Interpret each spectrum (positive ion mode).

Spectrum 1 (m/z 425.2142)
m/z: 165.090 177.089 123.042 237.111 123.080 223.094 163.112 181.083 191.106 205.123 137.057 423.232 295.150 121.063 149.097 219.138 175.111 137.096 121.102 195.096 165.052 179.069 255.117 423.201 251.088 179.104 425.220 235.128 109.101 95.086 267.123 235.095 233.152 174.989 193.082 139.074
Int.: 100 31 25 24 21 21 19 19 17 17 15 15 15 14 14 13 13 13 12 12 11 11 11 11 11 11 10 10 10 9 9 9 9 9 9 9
label: [C10H13O2+] [C9H14NaO2+] [C5H8NaO2+] - [C8H11O+] [C10H16NaO4+] [C11H15O+] [C8H14NaO3+] [C12H15O2+] [C13H17O2+] [C6H10NaO2+] - - [C6H10NaO+] [C10H13O+] [C14H19O2+] [C12H15O+] [C9H13O+] [C9H13+] - [C7H10NaO3+] - - - - [C9H16NaO2+] - - [C8H13+] [C7H11+] [C14H19O5+] - [C15H21O2+] - - -
What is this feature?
Ion formula probably C20H34NaO8+. This spectrum alone may not be enough to confirm it. RT 10.6 min.

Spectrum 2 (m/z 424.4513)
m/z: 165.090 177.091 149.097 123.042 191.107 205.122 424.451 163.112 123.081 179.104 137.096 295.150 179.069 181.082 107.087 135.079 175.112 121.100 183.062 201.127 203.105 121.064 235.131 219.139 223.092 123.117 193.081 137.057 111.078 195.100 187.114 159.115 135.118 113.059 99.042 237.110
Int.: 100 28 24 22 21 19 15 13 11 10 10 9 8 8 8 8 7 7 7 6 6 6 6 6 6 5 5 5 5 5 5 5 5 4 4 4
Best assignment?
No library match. No confident formula. Fragments with one fitting formula: 163.112 C11H15O+, 137.096 C9H13O+, 123.117 C9H15+, 123.081 C8H11O+. RT 10.5 min.

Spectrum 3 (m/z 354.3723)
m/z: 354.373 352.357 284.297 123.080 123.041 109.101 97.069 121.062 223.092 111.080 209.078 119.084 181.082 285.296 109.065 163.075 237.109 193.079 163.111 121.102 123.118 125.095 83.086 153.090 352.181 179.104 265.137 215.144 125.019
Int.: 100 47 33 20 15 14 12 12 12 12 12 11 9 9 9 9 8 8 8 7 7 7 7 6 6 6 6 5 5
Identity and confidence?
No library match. No confident formula. Fragments with one fitting formula: 123.080 C8H11O+, 109.101 C8H13+, 109.065 C7H9O+, 83.086 C6H11+. RT 10.5 min.

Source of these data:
Organism: Homo sapiens
MS platform: maXis
Method: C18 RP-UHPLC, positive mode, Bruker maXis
Clinical group: preterm infant
Material: infant stool
Dataset: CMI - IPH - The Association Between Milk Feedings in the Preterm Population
